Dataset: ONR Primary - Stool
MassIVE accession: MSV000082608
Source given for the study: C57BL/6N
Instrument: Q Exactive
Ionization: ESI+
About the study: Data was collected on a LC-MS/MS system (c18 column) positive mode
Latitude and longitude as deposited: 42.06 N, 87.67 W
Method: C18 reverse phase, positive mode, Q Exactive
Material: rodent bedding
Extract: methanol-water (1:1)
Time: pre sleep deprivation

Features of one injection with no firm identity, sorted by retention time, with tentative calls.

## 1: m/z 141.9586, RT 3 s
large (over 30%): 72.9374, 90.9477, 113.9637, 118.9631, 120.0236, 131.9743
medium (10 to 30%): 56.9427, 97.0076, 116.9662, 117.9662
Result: Reads as inorganic or metal-containing ion.

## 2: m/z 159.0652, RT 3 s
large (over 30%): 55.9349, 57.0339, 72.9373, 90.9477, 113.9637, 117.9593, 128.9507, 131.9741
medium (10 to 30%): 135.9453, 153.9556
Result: Reads as inorganic or metal-containing ion. This scan alone may not settle the call.

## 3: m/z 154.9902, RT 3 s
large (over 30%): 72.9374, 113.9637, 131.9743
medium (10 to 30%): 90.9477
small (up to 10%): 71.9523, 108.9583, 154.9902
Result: Reads as inorganic or metal-containing ion.

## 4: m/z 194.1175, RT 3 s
large (over 30%): 135.0440 [C8H7O2+ (loss of C3H9N)], 194.1175 [C11H16NO2+ precursor]
medium (10 to 30%): 58.0656 [C3H8N+]
small (up to 10%): 59.0734, 70.9455, 71.9520, 107.0490 [C7H7O+ (loss of C4H9NO)], 136.0468, 139.9044
Result: Tentatively (4-carboxyphenyl)methyl-trimethylazanium, C[N+](C)(C)Cc1ccc(C(=O)O)cc1 or a related isomer (C11H16NO2, [M]+).
Possible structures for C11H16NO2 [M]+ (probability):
  (4-carboxyphenyl)methyl-trimethylazanium, C[N+](C)(C)Cc1ccc(C(=O)O)cc1 (0.35)
  (3-carboxyphenyl)methyl-trimethylazanium, C[N+](C)(C)Cc1cccc(C(=O)O)c1 (0.06)
  none of these (0.59)

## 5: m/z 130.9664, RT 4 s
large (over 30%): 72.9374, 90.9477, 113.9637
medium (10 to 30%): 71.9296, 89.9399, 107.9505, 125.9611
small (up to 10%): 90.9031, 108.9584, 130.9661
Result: Reads as inorganic or metal-containing ion.

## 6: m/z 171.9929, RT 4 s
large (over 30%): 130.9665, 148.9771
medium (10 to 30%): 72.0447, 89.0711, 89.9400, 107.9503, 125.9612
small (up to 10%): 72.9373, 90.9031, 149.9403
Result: Reads as inorganic or metal-containing ion.

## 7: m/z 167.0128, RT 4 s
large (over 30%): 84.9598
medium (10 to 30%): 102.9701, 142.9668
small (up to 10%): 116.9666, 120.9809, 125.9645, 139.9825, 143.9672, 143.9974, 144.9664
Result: Reads as inorganic or metal-containing ion.

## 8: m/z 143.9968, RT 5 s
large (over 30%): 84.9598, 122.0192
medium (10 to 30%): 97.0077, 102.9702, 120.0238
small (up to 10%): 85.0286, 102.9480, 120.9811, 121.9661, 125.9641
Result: Reads as inorganic or metal-containing ion. This scan alone may not settle the call.

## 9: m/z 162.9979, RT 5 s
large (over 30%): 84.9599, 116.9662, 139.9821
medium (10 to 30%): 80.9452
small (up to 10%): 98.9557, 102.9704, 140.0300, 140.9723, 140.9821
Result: Reads as inorganic or metal-containing ion.

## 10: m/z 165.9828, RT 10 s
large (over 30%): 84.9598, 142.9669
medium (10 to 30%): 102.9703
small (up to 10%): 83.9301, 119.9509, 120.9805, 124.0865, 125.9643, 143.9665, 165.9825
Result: Reads as inorganic or metal-containing ion.

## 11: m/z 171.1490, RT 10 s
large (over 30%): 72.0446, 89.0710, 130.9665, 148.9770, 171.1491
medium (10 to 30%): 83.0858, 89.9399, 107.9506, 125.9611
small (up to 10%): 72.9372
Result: Best ion formula, uncertain: C9H19N2O+. Much of the strong signal is not assigned to this ion.

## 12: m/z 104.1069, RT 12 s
large (over 30%): 104.1070 [C5H14NO+ precursor]
medium (10 to 30%): 58.0656 [C3H8N+ (loss of C2H6O)], 60.0812 [C3H10N+ (loss of C2H4O)], 97.0076
small (up to 10%): 62.9293, 68.9824, 71.9522, 78.9972, 84.9598, 86.9926
Result: The ion is C5H14NO+. Likely class: Organonitrogen compounds.

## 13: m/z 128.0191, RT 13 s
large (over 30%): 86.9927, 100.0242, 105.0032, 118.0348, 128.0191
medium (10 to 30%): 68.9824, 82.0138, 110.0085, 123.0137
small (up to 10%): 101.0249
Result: Probably not a sample metabolite as such: magnesium adduct ion, MgC3H6NO3+.

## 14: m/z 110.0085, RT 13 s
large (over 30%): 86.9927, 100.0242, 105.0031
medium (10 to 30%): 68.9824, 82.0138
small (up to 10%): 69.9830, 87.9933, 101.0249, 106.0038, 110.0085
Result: Probably not a sample metabolite as such: magnesium adduct ion, MgC3H4NO2+.

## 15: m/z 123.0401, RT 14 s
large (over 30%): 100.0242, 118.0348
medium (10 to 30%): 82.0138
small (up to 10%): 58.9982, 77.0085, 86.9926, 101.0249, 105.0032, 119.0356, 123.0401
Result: Probably not a sample metabolite as such: magnesium adduct ion, MgC4H7N2O+.

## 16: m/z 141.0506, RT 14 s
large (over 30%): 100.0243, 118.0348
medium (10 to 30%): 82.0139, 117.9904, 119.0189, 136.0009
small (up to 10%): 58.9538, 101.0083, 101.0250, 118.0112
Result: Probably not a sample metabolite as such: magnesium adduct ion, MgC4H9N2O2+.

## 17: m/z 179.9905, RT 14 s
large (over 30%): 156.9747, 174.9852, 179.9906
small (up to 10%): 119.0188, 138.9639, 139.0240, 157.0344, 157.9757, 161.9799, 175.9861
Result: Reads as inorganic or metal-containing ion.

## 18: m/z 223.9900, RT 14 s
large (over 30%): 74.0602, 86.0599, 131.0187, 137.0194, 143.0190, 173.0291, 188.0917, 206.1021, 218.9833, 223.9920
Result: No confident match or formula.

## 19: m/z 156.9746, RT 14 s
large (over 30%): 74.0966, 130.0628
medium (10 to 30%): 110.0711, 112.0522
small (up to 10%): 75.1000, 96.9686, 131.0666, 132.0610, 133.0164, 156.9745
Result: Unknown.

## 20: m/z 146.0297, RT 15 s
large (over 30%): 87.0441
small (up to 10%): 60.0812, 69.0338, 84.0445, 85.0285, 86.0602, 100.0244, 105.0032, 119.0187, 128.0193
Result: Probably not a sample metabolite as such: magnesium adduct ion, MgC3H8NO4+. This scan alone may not settle the call.

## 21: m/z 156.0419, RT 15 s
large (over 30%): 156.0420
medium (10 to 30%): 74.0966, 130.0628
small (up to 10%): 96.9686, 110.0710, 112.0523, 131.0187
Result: Reads as inorganic or metal-containing ion. This scan alone may not settle the call.

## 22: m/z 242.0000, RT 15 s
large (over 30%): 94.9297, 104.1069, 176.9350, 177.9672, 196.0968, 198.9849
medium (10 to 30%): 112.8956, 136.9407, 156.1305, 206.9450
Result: Reads as inorganic or metal-containing ion.

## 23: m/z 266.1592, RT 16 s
large (over 30%): 104.1068 [C5H14NO+], 248.1125, 266.1592 [C11H24NO6+ precursor]
medium (10 to 30%): 86.0600 [C4H8NO+], 87.0440 [C4H7O2+], 98.0600 [C5H8NO+], 116.0705 [C5H10NO2+], 182.0810 [C9H12NO3+ (loss of C2H12O3)], 230.1021
small (up to 10%): 97.0283 [C5H5O2+]
Result: The ion is C11H24NO6+.

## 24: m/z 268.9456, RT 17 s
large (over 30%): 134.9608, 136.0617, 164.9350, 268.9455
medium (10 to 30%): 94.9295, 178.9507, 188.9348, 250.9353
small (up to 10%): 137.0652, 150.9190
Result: Reads as inorganic or metal-containing ion.

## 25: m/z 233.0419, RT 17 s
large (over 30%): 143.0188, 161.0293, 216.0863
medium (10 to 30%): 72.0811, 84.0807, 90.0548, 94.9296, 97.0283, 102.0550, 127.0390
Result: Fragments with one fitting formula: 127.0390 C6H7O3+, 102.0550 C4H8NO2+, 97.0283 C5H5O2+, 90.0548 C3H8NO2+, 84.0807 C5H10N+, 72.0811 C4H10N+. Often a marker: 84.0807 (lysine or pipecolate immonium); isomers are possible.

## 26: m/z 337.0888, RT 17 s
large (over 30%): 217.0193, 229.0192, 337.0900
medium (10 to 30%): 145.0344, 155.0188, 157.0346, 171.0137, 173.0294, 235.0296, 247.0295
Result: Candidate ion formulas, none certain: C9H22O11P+ 0.87. Top candidate: [M+H]+ of C9H21O11P. Assuming C9H22O11P+: fragment formulas: 173.0294 C3H9O8+, 171.0137 C3H7O8+, 157.0346 C3H9O7+, 155.0188 C3H7O7+.

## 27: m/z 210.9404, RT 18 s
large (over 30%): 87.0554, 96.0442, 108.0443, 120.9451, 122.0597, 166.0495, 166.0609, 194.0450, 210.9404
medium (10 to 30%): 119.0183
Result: Reads as inorganic or metal-containing ion. This scan alone may not settle the call.

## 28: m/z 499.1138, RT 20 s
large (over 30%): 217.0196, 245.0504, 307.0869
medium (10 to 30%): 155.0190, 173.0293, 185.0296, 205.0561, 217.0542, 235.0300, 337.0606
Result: Losses from the precursor: C6H10O5 to 337.0606.

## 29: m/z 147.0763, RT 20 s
large (over 30%): 84.0445 [C4H6NO+ (loss of CH5NO2)], 87.0441 [C4H7O2+ (loss of CH4N2O)], 130.0498 [C5H8NO3+ (loss of NH3)]
medium (10 to 30%): 86.0601 [C4H8NO+ (loss of CH3NO2)], 102.0549 [C4H8NO2+ (loss of CH3NO)], 119.0491
small (up to 10%): 60.0560, 84.0808, 88.0473, 104.0705 [C4H10NO2+ (loss of HNCO)]
Result: [M+H]+ of C5H10N2O3, probably Glutamine, NC(=O)CCC(N)C(=O)O. Likely class: Carboxylic acids and derivatives.
Possible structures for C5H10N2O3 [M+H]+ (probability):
  Glutamine, NC(=O)CCC(N)C(=O)O (0.84)
  none of these (0.16)

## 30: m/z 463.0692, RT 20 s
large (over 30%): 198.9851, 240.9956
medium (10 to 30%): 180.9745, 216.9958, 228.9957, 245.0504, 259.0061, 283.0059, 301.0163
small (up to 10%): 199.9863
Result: Losses from the precursor: C6H10O5 to 301.0163, C6H12O6 to 283.0059.

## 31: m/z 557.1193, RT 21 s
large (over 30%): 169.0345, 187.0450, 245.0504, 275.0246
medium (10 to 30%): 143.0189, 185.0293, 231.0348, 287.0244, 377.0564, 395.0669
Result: Losses from the precursor: C6H10O5 to 395.0669, C6H12O6 to 377.0564. Candidate ion formulas, none certain: C29H21N2O10+ 0.09.

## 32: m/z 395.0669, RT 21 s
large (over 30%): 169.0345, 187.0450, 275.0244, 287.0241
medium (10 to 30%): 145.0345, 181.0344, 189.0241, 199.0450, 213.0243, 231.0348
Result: Candidate ion formulas, none certain: C18H16N2NaO5S+ 0.26.

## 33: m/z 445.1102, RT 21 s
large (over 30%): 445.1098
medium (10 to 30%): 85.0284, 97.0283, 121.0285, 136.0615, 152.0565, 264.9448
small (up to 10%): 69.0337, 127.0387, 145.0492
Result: Fragments with one fitting formula: 136.0615 C5H6N5+, 127.0387 C6H7O3+, 97.0283 C5H5O2+, 85.0284 C4H5O2+, 69.0337 C4H5O+. Often a marker: 136.0615 (protonated adenine); isomers are possible.

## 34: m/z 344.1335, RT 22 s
large (over 30%): 136.0756 [C8H10NO+], 148.0756 [C9H10NO+], 165.0545 [C9H9O3+], 182.0810 [C9H12NO3+], 194.0810 [C10H12NO3+], 280.1175 [C14H18NO5+ (loss of CH2O2 + H2O)], 308.1122 [C15H18NO6+ (loss of 2 H2O)], 326.1234 [C15H20NO7+ (loss of H2O)]
medium (10 to 30%): 123.0439 [C7H7O2+], 326.0810
Result: [M+H]+ of C15H21NO8; probably N-Fructosyl tyrosine, O=C(O)C(Cc1ccc(O)cc1)NCC1(O)OC(CO)C(O)C1O or a near isomer. Likely class: Carboxylic acids and derivatives.
Possible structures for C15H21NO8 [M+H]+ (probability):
  N-(1-deoxy-fructopyranos-1-yl)-tyrosine betaine, O=C(O)C(Cc1ccc(O)cc1)NCC1(O)OCC(O)C(O)C1O (0.18)
  N-Fructosyl tyrosine, O=C(O)C(Cc1ccc(O)cc1)NCC1(O)OC(CO)C(O)C1O (0.17)
  O=C(O)C(Cc1ccc(O)cc1)NCC(=O)C(O)C(O)C(O)CO (0.03)
  none of these (0.62)
